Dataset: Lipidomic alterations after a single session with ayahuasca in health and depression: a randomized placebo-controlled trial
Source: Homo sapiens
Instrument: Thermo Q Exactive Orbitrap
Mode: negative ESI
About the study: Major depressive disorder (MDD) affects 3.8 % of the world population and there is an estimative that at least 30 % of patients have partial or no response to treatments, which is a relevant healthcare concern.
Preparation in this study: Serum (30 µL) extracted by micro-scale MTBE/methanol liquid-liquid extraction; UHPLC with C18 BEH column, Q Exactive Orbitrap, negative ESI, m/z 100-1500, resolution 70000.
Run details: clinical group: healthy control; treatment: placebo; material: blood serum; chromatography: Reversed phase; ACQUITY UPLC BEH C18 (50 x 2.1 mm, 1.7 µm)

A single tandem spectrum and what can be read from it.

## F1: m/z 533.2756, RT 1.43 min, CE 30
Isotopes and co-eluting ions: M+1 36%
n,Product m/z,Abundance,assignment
1,59.0138,999,C2H3O2-
2,61.9883,80,
Call: Ion formula probably C29H41O9-. Confidence 0.52.
